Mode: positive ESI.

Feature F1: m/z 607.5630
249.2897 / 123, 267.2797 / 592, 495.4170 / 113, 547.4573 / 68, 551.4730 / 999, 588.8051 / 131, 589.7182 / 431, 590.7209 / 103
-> Ion formula C39H75O4+; adduct and structure open. A better scan would help confirm this. Eluted at 70.7 min.

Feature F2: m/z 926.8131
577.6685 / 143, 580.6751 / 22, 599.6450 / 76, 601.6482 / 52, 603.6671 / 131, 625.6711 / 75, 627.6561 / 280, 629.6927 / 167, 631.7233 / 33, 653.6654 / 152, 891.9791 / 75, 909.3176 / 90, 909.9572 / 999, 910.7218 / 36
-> Best ion formula, uncertain: C59H108NO6+. Some main peaks are unassigned, so the spectrum may be mixed. Eluted at 71.1 min.

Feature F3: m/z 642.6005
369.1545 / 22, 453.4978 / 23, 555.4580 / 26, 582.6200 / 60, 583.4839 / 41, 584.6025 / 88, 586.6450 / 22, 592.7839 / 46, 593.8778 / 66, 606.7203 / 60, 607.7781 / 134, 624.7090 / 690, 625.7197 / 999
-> Best ion formula, uncertain: C39H80NO5+. A better scan would help confirm this. Eluted at 70.7 min.

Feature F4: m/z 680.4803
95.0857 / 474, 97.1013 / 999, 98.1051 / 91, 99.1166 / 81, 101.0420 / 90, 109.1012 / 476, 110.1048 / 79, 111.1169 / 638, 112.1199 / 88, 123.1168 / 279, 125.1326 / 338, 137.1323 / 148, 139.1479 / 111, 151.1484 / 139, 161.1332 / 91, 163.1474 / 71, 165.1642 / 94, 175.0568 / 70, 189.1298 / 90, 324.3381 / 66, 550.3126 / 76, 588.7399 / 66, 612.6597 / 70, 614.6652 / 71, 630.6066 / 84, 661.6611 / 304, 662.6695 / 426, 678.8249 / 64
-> Fragments with one fitting formula: 165.1642 C12H21+, 163.1474 C12H19+, 161.1332 C12H17+, 151.1484 C11H19+, 139.1479 C10H19+, 137.1323 C10H17+, 125.1326 C9H17+, 123.1168 C9H15+, 111.1169 C8H15+, 109.1012 C8H13+, 99.1166 C7H15+, 97.1013 C7H13+, 95.0857 C7H11+. Formula candidates: C42H67NO4P+ (68% of fragment height). Eluted at 70.5 min.

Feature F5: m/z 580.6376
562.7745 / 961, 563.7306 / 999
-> Ion formula C39H82NO+; adduct and structure open. A better scan would help confirm this. Eluted at 70.4 min.

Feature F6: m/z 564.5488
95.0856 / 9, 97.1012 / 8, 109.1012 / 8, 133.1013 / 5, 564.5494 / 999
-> Best ion formula, uncertain: C40H70N+. Confidence 0.81. Eluted at 71.1 min.
Peak formulas, by exact mass: m/z 95.0856 C7H11+ | m/z 97.1012 C7H13+ | m/z 109.1012 C8H13+ | m/z 133.1013 C10H13+ | m/z 564.5494 C40H70N+ precursor

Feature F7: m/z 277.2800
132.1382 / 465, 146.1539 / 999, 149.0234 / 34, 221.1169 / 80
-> Unassigned. Eluted at 70.9 min.

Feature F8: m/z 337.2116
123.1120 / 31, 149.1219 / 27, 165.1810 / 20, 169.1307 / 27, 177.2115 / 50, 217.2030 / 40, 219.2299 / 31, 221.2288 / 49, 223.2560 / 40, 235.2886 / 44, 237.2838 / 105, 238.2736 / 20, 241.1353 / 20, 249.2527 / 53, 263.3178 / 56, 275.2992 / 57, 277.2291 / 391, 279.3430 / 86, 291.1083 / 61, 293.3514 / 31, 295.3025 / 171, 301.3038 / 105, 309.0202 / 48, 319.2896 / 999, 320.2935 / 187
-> Best ion formula, uncertain: C18H29N2O4+. A better scan would help confirm this. Some main peaks are unassigned, so the spectrum may be mixed. Eluted at 70.9 min.

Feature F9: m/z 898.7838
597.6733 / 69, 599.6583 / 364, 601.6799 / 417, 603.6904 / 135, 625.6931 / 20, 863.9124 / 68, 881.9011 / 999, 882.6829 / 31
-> Best ion formula, uncertain: C57H104NO6+. Some main peaks are unassigned, so the spectrum may be mixed. Eluted at 70.3 min.

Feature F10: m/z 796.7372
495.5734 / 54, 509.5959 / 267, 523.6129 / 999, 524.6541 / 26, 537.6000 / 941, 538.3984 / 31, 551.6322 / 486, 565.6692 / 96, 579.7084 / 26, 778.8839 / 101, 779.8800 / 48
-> Best ion formula, uncertain: C49H98NO6+. Eluted at 70.3 min.

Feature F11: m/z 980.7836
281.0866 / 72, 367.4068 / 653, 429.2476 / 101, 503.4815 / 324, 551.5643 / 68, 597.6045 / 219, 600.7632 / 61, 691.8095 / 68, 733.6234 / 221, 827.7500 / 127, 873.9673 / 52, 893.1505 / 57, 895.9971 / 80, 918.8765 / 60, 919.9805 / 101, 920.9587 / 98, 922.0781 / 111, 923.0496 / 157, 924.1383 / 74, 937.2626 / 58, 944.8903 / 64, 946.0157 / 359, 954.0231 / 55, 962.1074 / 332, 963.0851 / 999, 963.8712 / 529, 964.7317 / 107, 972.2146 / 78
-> Best ion formula, uncertain: C59H107NNaO8+. This ion alone may not settle the call. Eluted at 70.5 min.

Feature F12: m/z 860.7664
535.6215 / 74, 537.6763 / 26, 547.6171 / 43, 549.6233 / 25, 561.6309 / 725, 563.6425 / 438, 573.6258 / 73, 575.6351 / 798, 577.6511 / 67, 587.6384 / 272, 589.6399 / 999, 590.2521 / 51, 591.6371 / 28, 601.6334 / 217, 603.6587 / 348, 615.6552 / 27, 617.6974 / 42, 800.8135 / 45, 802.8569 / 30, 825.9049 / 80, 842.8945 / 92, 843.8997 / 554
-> Ion formula C54H102NO6+; adduct and structure open. A better scan would help confirm this. Eluted at 70.5 min.

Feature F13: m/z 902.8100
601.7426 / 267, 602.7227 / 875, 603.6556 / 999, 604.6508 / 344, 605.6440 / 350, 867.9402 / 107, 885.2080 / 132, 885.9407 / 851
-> Best ion formula, uncertain: C57H108NO6+. A better scan would help confirm this. Eluted at 70.8 min.

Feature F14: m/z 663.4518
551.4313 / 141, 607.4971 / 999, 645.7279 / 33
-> Ion formula C42H64O4P+; adduct and structure open. A better scan would help confirm this. Some main peaks are unassigned, so the spectrum may be mixed. Eluted at 71.2 min.

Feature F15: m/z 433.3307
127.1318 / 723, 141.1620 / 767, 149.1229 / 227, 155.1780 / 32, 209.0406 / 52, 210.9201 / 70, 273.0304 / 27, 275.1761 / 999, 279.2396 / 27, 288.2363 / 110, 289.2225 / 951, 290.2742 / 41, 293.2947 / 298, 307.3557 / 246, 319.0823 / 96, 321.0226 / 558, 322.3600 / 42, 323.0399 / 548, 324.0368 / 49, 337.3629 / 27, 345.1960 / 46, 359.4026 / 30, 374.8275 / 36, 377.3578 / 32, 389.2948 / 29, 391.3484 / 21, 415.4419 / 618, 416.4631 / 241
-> Best ion formula, uncertain: C27H45O4+. Some main peaks are unassigned, so the spectrum may be mixed. Eluted at 71.0 min.

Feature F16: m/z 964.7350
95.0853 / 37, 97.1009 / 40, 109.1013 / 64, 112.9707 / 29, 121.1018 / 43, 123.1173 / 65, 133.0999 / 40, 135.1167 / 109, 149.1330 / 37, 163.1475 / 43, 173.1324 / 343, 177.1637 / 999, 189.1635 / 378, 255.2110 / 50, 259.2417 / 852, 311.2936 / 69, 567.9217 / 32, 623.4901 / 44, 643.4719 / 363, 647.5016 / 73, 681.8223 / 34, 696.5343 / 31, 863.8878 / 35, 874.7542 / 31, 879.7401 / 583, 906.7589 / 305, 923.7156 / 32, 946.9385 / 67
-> Best ion formula, uncertain: C63H98NO6+. Confidence 0.51. Eluted at 70.8 min.
Peak formulas, by exact mass: m/z 109.1013 C8H13+ | m/z 121.1018 C9H13+ | m/z 123.1173 C9H15+ | m/z 135.1167 C10H15+ | m/z 163.1475 C12H19+ | m/z 173.1324 C13H17+ | m/z 177.1637 C13H21+ | m/z 189.1635 C14H21+ | m/z 255.2110 C19H27+ | m/z 259.2417 C19H31+ | m/z 311.2936 C20H39O2+ | m/z 643.4719 C43H63O4+ | m/z 647.5016 C43H67O4+

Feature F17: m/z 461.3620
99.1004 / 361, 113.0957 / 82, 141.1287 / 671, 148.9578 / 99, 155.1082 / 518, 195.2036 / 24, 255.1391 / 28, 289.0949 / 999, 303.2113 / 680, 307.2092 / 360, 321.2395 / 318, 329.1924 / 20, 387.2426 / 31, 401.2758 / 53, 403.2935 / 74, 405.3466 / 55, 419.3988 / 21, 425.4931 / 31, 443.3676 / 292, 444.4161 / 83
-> Ion formula C29H49O4+; adduct and structure open. A better scan would help confirm this. Eluted at 70.8 min.

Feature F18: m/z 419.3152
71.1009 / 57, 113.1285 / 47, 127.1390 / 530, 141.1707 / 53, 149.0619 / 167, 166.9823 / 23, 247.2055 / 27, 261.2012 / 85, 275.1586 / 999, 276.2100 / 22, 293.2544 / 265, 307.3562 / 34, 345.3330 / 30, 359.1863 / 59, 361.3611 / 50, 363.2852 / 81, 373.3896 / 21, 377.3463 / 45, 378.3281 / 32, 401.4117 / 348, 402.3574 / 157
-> Best ion formula, uncertain: C26H43O4+. Some main peaks are unassigned, so the spectrum may be mixed. Eluted at 70.4 min.

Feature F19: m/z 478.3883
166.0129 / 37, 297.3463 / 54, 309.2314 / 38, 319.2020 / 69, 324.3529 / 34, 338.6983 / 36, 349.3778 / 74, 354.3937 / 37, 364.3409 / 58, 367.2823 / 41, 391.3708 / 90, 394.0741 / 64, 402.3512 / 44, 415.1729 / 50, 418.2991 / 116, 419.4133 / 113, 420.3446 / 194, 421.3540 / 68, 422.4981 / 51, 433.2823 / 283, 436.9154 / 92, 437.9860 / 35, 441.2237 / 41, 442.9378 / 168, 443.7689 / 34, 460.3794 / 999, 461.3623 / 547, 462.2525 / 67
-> Best ion formula, uncertain: C29H52NO4+. Confidence 0.89. Eluted at 71.0 min.
Peak formulas, by exact mass: m/z 367.2823 C22H39O4+ | m/z 420.3446 C26H46NO3+ (loss of C3H6O) | m/z 460.3794 C29H50NO3+ (loss of H2O) | m/z 461.3623 C29H49O4+ (loss of NH3)

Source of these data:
Species: Mus musculus; MERS coronavirus
MS platform: LTQ Orbitrap Velos
Preparation in this study: MPLEx chloroform/methanol extraction of lung homogenate; lipid (organic) phase analysed by LC-MS/MS on an LTQ Orbitrap Velos, positive mode, HSS T3 column.
Strain: C57BL/6J-hDPP4
Material: lung
Method: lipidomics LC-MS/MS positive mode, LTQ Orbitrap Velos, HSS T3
Dose: 5x10^4 pfu
Treatment: icMERS-CoV MA1 infection, 5x10^4 pfu
Time: day 7
Title: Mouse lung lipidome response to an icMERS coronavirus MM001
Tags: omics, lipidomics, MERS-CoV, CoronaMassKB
